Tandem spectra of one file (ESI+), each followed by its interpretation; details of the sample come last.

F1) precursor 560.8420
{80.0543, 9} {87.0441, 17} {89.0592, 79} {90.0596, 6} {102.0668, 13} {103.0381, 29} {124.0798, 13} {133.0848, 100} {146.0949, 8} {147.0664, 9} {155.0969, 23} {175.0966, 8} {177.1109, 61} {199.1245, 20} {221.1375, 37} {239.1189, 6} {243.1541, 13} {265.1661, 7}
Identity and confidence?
Low-mass fragments fit 146.0949 C10H12N+, 103.0381 C4H7O3+, 89.0592 C4H9O2+, 87.0441 C4H7O2+. Commonly read as 89.0592 (polyethylene glycol unit), though other structures fit. Retention 3.7 min.

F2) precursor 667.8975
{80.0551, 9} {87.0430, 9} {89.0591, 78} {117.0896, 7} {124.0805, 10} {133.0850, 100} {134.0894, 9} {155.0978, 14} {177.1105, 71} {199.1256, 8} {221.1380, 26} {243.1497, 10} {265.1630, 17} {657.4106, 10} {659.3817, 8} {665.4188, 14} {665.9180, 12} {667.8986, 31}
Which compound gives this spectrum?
Low-mass fragments fit 89.0591 C4H9O2+, 87.0430 C4H7O2+. Commonly read as 89.0591 (polyethylene glycol unit), though other structures fit. Retention 3.8 min.

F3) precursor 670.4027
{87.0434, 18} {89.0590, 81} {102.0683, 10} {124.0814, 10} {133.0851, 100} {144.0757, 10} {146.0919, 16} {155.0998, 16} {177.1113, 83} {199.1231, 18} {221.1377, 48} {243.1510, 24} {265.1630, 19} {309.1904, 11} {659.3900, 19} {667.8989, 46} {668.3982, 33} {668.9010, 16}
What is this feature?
Low-mass fragments fit 144.0757 C5H10N3O2+, 89.0590 C4H9O2+, 87.0434 C4H7O2+. Commonly read as 89.0590 (polyethylene glycol unit), though other structures fit. Retention 3.8 min.

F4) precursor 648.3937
{87.0431, 11}[C4H7O2+] {89.0592, 66}[C4H9O2+] {102.0668, 7} {103.0393, 6}[C4H7O3+] {117.0895, 7}[C6H13O2+] {131.0700, 9}[C6H11O3+] {133.0850, 100}[C6H13O3+] {155.0983, 20} {175.0962, 6}[C8H15O4+] {177.1112, 64} {199.1259, 24} {221.1378, 46}[C10H21O5+] {243.1527, 21} {265.1645, 17}[C12H25O6+] {287.1772, 10}[C22H23+] {637.3724, 7} {645.8829, 28} {646.3870, 21}
What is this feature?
Tentative composition C32H58NO12+. This scan alone may not settle the call. Retention 3.8 min.

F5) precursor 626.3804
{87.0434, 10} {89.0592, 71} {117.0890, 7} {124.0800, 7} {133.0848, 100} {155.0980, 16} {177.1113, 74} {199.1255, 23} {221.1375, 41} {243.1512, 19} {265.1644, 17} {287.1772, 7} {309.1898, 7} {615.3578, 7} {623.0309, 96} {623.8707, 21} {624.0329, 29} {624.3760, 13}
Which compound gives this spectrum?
Low-mass fragments fit 89.0592 C4H9O2+, 87.0434 C4H7O2+. Commonly read as 89.0592 (polyethylene glycol unit), though other structures fit. Retention 3.8 min.

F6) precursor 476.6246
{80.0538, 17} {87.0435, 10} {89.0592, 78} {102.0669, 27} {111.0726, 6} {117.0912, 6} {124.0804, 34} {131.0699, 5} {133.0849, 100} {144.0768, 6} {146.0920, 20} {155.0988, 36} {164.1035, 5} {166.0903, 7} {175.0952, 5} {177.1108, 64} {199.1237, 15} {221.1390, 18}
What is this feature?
Low-mass fragments fit 117.0912 C6H13O2+, 89.0592 C4H9O2+, 87.0435 C4H7O2+. Commonly read as 89.0592 (polyethylene glycol unit), though other structures fit. Retention 3.9 min.

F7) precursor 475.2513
{80.0541, 21} {87.0427, 10}[C4H7O2+] {89.0594, 82}[C4H9O2+] {102.0673, 26} {124.0796, 27} {131.0699, 7}[C6H11O3+] {133.0850, 100}[C6H13O3+] {144.0766, 8} {146.0937, 17} {155.0999, 32} {166.0896, 12} {168.1068, 6} {177.1108, 53} {188.1030, 8} {199.1247, 19} {221.1378, 19}[C10H21O5+] {232.1275, 6} {475.2506, 68}[C21H40NaO10+ precursor]
What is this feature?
Likely formula C21H40O10 ([M+Na]+, ion C21H40NaO10+). Another ion of the same compound would help confirm this. Retention 3.9 min.

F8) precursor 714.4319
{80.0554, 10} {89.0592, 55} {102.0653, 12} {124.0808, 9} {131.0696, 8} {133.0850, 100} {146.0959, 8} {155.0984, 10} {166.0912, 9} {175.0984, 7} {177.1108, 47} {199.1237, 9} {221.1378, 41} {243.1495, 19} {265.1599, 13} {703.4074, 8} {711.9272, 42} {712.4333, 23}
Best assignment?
Low-mass fragments fit 146.0959 C10H12N+, 102.0653 C3H8N3O+, 89.0592 C4H9O2+. Commonly read as 89.0592 (polyethylene glycol unit), though other structures fit. Retention 3.9 min.

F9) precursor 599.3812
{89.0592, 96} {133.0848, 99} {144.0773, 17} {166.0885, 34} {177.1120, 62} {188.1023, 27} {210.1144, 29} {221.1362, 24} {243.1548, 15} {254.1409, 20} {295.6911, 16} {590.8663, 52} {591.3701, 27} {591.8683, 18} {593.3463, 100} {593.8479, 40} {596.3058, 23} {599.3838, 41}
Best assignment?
Low-mass fragments fit 89.0592 C4H9O2+. Commonly read as 89.0592 (polyethylene glycol unit), though other structures fit. Retention 3.7 min.

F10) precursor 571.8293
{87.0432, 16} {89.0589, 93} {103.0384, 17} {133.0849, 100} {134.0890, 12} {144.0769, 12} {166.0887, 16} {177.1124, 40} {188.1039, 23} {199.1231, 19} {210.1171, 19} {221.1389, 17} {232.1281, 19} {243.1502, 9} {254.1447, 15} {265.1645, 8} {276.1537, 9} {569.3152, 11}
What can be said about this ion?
Low-mass fragments fit 103.0384 C4H7O3+, 89.0589 C4H9O2+, 87.0432 C4H7O2+. Commonly read as 89.0589 (polyethylene glycol unit), though other structures fit. Retention 3.7 min.

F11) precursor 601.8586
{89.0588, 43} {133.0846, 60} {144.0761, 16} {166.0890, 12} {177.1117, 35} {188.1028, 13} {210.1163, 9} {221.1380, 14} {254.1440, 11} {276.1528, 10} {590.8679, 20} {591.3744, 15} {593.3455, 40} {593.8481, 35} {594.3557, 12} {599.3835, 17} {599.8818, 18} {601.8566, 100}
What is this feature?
Low-mass fragments fit 89.0588 C4H9O2+. Commonly read as 89.0588 (polyethylene glycol unit), though other structures fit. Retention 3.7 min.

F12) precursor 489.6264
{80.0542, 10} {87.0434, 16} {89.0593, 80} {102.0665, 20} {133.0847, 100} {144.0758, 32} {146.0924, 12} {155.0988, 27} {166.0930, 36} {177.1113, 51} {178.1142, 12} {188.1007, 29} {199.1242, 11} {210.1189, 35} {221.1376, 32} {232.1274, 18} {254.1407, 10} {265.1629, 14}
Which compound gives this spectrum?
Low-mass fragments fit 144.0758 C5H10N3O2+, 89.0593 C4H9O2+, 87.0434 C4H7O2+. Commonly read as 89.0593 (polyethylene glycol unit), though other structures fit. Retention 3.9 min.

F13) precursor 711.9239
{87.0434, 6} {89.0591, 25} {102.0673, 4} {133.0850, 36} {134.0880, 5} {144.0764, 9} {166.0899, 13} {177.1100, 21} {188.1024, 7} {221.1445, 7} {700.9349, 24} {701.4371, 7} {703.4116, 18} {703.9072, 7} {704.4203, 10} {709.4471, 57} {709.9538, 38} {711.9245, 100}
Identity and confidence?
Low-mass fragments fit 89.0591 C4H9O2+, 87.0434 C4H7O2+. Commonly read as 89.0591 (polyethylene glycol unit), though other structures fit. Retention 3.9 min.

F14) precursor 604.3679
{87.0437, 15}[C4H7O2+] {89.0590, 77}[C4H9O2+] {102.0664, 9} {124.0797, 11} {133.0851, 100}[C6H13O3+] {146.0936, 9} {155.0991, 19} {175.0939, 7} {177.1110, 78} {178.1148, 8} {199.1248, 33} {221.1371, 46}[C10H21O5+] {243.1511, 21} {265.1637, 19}[C12H25O6+] {309.1893, 7}[C14H29O7+] {593.3494, 8} {601.8591, 15} {602.3628, 8}
What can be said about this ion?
Composition C30H54NO11+; not identified further. This scan alone may not settle the call. Retention 3.8 min.

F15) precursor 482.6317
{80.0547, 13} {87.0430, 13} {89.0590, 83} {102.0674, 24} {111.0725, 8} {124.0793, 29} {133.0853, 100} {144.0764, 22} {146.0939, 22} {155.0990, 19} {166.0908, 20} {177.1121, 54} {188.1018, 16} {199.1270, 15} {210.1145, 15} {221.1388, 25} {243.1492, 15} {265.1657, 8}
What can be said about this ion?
Low-mass fragments fit 89.0590 C4H9O2+, 87.0430 C4H7O2+. Commonly read as 89.0590 (polyethylene glycol unit), though other structures fit. Retention 3.9 min.

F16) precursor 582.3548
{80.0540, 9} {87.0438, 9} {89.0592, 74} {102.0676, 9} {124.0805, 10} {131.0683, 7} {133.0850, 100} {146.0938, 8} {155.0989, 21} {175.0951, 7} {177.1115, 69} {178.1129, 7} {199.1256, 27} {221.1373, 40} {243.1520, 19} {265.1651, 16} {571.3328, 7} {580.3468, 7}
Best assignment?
Low-mass fragments fit 89.0592 C4H9O2+, 87.0438 C4H7O2+. Commonly read as 89.0592 (polyethylene glycol unit), though other structures fit. Retention 3.7 min.

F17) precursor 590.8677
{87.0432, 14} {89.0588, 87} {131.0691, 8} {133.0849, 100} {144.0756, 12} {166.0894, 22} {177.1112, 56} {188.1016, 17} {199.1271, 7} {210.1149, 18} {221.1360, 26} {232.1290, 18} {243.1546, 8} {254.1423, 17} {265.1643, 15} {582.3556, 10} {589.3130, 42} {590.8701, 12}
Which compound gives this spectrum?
Low-mass fragments fit 144.0756 C5H10N3O2+, 89.0588 C4H9O2+, 87.0432 C4H7O2+. Commonly read as 89.0588 (polyethylene glycol unit), though other structures fit. Retention 3.7 min.

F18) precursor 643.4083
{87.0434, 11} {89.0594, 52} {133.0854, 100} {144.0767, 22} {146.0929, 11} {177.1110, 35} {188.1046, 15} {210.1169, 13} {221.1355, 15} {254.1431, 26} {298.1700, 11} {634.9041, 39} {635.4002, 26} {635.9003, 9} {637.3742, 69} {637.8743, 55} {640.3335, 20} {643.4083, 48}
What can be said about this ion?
Tentative composition C34H59O11+. This scan alone may not settle the call. Retention 3.8 min.

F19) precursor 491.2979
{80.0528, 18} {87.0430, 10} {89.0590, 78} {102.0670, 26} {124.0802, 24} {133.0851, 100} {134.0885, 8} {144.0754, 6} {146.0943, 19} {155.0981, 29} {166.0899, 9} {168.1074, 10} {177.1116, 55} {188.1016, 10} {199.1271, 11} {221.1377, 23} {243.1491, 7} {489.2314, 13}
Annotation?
Low-mass fragments fit 144.0754 C5H10N3O2+, 89.0590 C4H9O2+, 87.0430 C4H7O2+. Commonly read as 89.0590 (polyethylene glycol unit), though other structures fit. Retention 3.9 min.

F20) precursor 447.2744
{80.0536, 21} {87.0436, 11}[C4H7O2+] {89.0589, 81} {102.0668, 47} {124.0793, 29} {131.0724, 5} {133.0854, 100} {134.0880, 9} {144.0756, 4} {146.0933, 18} {155.0987, 30} {164.1003, 7} {168.1057, 9} {175.0950, 6}[C8H15O4+] {177.1108, 48} {199.1264, 9} {221.1370, 15} {445.2019, 27}
What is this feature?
Tentative composition C26H39O6+. Another ion of the same compound would help confirm this. Retention 3.9 min.

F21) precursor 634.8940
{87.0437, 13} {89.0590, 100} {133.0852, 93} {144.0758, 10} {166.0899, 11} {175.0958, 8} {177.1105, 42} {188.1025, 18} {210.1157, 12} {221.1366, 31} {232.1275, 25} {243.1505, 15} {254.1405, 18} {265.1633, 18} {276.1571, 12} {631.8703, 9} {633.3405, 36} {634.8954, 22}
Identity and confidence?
Low-mass fragments fit 144.0758 C5H10N3O2+, 89.0590 C4H9O2+, 87.0437 C4H7O2+. Commonly read as 89.0590 (polyethylene glycol unit), though other structures fit. Retention 3.8 min.

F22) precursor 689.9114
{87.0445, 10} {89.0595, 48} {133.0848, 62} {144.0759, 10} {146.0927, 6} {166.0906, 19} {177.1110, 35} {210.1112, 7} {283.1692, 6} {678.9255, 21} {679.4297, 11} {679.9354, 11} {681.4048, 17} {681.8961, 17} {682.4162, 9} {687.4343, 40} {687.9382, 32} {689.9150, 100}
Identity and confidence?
Low-mass fragments fit 89.0595 C4H9O2+, 87.0445 C4H7O2+. Commonly read as 89.0595 (polyethylene glycol unit), though other structures fit. Retention 3.9 min.

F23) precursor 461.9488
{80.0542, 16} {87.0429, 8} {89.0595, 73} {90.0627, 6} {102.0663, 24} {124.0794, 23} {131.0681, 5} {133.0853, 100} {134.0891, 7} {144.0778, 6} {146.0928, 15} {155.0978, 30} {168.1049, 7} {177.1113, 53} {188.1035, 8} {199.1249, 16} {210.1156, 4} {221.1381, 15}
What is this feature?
Low-mass fragments fit 89.0595 C4H9O2+, 87.0429 C4H7O2+. Commonly read as 89.0595 (polyethylene glycol unit), though other structures fit. Retention 3.9 min.

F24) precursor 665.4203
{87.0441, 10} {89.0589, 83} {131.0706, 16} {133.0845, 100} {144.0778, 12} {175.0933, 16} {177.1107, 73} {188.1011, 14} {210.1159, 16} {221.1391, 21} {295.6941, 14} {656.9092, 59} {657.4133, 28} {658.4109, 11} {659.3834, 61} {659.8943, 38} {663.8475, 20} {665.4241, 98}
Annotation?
Low-mass fragments fit 89.0589 C4H9O2+, 87.0441 C4H7O2+. Commonly read as 89.0589 (polyethylene glycol unit), though other structures fit. Retention 3.8 min.

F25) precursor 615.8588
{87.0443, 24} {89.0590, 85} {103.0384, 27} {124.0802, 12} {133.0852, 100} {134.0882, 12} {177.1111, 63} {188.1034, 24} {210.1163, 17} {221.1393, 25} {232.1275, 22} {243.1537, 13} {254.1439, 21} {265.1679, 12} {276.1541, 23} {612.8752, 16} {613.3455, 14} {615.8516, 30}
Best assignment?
Low-mass fragments fit 103.0384 C4H7O3+, 89.0590 C4H9O2+, 87.0443 C4H7O2+. Commonly read as 89.0590 (polyethylene glycol unit), though other structures fit. Retention 3.8 min.

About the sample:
Source: Homo sapiens
Acquired on: maXis impact HD
Sample: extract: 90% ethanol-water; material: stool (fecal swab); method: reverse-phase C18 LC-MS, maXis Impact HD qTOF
Study: American Gut Phase 1 - Metabolomics
Tags: human, stool, fecal, metabolome
